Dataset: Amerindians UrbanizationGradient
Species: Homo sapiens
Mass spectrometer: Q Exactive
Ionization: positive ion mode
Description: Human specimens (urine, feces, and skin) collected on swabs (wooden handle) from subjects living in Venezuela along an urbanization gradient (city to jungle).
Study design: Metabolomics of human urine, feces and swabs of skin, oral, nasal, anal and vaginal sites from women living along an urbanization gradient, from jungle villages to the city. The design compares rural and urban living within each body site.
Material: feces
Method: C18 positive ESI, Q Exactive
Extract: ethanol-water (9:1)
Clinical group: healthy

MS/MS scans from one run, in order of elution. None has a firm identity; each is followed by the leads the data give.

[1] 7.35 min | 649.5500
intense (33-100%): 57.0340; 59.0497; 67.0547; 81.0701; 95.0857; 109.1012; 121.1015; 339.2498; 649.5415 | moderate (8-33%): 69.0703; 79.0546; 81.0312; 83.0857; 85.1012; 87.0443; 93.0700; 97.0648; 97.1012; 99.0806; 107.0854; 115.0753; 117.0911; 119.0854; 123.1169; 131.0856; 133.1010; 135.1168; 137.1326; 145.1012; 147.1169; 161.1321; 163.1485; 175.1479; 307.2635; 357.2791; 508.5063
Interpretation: Low-mass fragments fit 163.1485 C12H19+, 161.1321 C12H17+, 147.1169 C11H15+, 145.1012 C11H13+, 137.1326 C10H17+, 131.0856 C10H11+, 123.1169 C9H15+, 119.0854 C9H11+, 109.1012 C8H13+, 107.0854 C8H11+, 97.1012 C7H13+, 95.0857 C7H11+, 93.0700 C7H9+, 87.0443 C4H7O2+, 85.1012 C6H13+, 83.0857 C6H11+, 81.0701 C6H9+, 79.0546 C6H7+, 69.0703 C5H9+, 67.0547 C5H7+, 59.0497 C3H7O+, 57.0340 C3H5O+. No confident formula. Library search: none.

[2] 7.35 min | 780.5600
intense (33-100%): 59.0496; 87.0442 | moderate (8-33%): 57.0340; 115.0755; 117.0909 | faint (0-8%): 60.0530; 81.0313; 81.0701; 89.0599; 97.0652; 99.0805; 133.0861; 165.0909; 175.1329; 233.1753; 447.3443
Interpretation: Low-mass fragments fit 89.0599 C4H9O2+, 87.0442 C4H7O2+, 59.0496 C3H7O+, 57.0340 C3H5O+. No confident formula. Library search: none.

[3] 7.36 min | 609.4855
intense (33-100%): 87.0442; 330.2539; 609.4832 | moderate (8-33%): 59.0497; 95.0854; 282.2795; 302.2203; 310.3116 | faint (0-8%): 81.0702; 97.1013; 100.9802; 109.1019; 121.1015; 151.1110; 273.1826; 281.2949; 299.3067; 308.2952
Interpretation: Tentative composition C38H66NaO4+. Another ion of the same compound would help confirm this.
Peak assignments: 59.0497 = C3H7O+; 81.0702 = C6H9+; 87.0442 = C4H7O2+; 95.0854 = C7H11+; 97.1013 = C7H13+; 109.1019 = C8H13+; 151.1110 = C10H15O+; 273.1826 = C16H26NaO2+; 609.4832 = C38H66NaO4+ (precursor)

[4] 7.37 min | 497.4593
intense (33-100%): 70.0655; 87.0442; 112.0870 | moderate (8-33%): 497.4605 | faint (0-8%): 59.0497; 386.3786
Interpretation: Low-mass fragments fit 87.0442 C4H7O2+, 70.0655 C4H8N+, 59.0497 C3H7O+. No confident formula. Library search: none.

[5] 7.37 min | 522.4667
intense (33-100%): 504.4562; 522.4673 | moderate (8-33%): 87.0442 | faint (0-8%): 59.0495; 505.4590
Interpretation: Neutral losses: H2O to 504.4562. Low-mass fragments fit 87.0442 C4H7O2+. No confident formula. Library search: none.

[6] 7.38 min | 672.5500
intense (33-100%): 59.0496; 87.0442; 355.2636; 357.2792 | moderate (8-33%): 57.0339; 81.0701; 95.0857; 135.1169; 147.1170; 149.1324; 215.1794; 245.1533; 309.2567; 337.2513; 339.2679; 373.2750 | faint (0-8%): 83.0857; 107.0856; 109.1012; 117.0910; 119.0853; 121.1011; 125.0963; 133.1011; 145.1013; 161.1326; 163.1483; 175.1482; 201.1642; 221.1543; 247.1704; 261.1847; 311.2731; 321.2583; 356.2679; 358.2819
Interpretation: Low-mass fragments fit 163.1483 C12H19+, 161.1326 C12H17+, 149.1324 C11H17+, 147.1170 C11H15+, 145.1013 C11H13+, 109.1012 C8H13+, 107.0856 C8H11+, 95.0857 C7H11+, 87.0442 C4H7O2+, 81.0701 C6H9+, 59.0496 C3H7O+, 57.0339 C3H5O+. Candidate ion formulas, none certain: C37H74N3O7+ (score 0.15, explains 96%). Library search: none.

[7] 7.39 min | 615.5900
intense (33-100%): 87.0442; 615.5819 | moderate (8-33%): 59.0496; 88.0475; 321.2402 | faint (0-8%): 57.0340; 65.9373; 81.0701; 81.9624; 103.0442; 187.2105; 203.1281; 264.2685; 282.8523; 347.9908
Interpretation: Candidate ion formulas, none certain: C38H79O5+ (score 0.50, explains 50%). Top candidate: [M+H]+ of C38H78O5. Assuming C38H79O5+: main product ions: 87.0442 C4H7O2+, 81.0701 C6H9+, 59.0496 C3H7O+, 57.0340 C3H5O+. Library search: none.

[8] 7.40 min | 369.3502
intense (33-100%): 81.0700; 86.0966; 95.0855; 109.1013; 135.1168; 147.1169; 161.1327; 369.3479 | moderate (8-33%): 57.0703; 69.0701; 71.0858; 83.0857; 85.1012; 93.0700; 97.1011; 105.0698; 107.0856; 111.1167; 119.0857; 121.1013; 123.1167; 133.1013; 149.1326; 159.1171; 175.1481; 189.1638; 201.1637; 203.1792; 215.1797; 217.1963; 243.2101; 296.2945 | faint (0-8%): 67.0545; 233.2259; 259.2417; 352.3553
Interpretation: Low-mass fragments fit 161.1327 C12H17+, 159.1171 C12H15+, 149.1326 C11H17+, 147.1169 C11H15+, 123.1167 C9H15+, 119.0857 C9H11+, 111.1167 C8H15+, 109.1013 C8H13+, 107.0856 C8H11+, 105.0698 C8H9+, 97.1011 C7H13+, 95.0855 C7H11+, 93.0700 C7H9+, 86.0966 C5H12N+, 85.1012 C6H13+, 83.0857 C6H11+, 81.0700 C6H9+, 71.0858 C5H11+, 69.0701 C5H9+, 67.0545 C5H7+, 57.0703 C4H9+. No confident formula. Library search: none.

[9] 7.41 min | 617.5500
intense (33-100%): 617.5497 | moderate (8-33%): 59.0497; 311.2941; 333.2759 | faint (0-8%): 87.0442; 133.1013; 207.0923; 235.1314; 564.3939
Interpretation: Tentative composition C38H74NaO4+. Another ion of the same compound would help confirm this.
Peak assignments: 59.0497 = C3H7O+; 87.0442 = C4H7O2+; 311.2941 = C20H39O2+; 333.2759 = C20H38NaO2+; 617.5497 = C38H74NaO4+ (precursor)

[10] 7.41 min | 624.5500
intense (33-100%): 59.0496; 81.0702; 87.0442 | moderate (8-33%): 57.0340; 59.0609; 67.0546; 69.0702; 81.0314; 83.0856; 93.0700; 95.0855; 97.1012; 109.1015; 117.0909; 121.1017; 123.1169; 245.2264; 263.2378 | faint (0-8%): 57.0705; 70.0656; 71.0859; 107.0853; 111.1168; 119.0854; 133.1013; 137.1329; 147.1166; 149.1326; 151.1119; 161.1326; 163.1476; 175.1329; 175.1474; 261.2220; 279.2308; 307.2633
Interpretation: Low-mass fragments fit 163.1476 C12H19+, 149.1326 C11H17+, 123.1169 C9H15+, 109.1015 C8H13+, 107.0853 C8H11+, 97.1012 C7H13+, 95.0855 C7H11+, 93.0700 C7H9+, 87.0442 C4H7O2+, 83.0856 C6H11+, 81.0702 C6H9+, 71.0859 C5H11+, 69.0702 C5H9+, 67.0546 C5H7+, 59.0609 C2H7N2+, 59.0496 C3H7O+, 57.0340 C3H5O+. No confident formula. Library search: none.

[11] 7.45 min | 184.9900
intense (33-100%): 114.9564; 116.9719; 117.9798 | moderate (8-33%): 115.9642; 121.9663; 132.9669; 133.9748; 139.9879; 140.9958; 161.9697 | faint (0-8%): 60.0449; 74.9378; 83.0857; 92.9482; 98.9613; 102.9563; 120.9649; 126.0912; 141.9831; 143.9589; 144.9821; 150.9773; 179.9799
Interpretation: Likely inorganic or metal-containing ion.

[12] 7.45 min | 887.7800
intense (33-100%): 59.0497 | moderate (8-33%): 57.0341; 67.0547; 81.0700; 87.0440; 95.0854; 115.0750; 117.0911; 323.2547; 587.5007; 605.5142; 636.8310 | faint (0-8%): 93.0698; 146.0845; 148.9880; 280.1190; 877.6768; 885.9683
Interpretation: Tentative composition C55H103N2O6+. Another ion of the same compound would help confirm this.
Peak assignments: 57.0341 = C3H5O+; 59.0497 = C3H7O+; 67.0547 = C5H7+; 81.0700 = C6H9+; 87.0440 = C4H7O2+; 93.0698 = C7H9+; 95.0854 = C7H11+; 115.0750 = C6H11O2+; 117.0911 = C6H13O2+; 280.1190 = C14H18NO5+; 323.2547 = C15H35N2O5+; 605.5142 = C38H69O5+

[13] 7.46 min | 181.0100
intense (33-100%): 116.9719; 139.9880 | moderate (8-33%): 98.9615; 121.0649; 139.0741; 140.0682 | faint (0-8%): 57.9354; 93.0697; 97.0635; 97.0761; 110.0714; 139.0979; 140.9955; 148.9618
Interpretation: Likely inorganic or metal-containing ion. A better scan would help confirm this.

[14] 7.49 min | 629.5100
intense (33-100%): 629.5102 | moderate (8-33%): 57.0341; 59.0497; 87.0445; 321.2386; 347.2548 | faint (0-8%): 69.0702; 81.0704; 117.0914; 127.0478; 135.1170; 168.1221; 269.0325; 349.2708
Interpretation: Candidate ion formulas, none certain: C35H69N2O7+ (score 0.56, explains 87%). Assuming C35H69N2O7+: main product ions: 349.2708 C17H37N2O5+, 347.2548 C17H35N2O5+, 321.2386 C15H33N2O5+, 117.0914 C6H13O2+, 87.0445 C4H7O2+, 81.0704 C6H9+, 69.0702 C5H9+, 59.0497 C3H7O+, 57.0341 C3H5O+. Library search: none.

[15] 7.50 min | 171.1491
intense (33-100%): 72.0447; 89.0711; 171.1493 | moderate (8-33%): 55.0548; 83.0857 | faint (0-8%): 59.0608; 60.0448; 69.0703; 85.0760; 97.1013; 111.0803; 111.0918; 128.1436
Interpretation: C9H19N2O+; most likely C9H18N2O as [M+H]+. No structure assigned.
Peak assignments: 55.0548 = C4H7+; 69.0703 = C5H9+; 72.0447 = C3H6NO+ (loss of C6H13N); 83.0857 = C6H11+ (loss of C3H8N2O); 89.0711 = C3H9N2O+ (loss of C6H10); 128.1436 = C8H18N+ (loss of HNCO); 171.1493 = C9H19N2O+ (precursor)
Ranked candidates for C9H18N2O [M+H]+: 3-Cyclohexyl-1,1-dimethylurea, CN(C)C(=O)NC1CCCCC1: 28%; something else: 72%

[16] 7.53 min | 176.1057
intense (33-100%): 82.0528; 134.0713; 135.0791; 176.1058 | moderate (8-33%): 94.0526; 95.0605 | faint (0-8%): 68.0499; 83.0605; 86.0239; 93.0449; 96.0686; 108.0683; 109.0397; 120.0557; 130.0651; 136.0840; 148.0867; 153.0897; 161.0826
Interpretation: Tentative composition C9H15NNaO+. Another ion of the same compound would help confirm this.
Peak assignments: 68.0499 = C4H6N+; 135.0791 = C7H12NaO+ (loss of C2H3N); 176.1058 = C9H15NNaO+ (precursor)
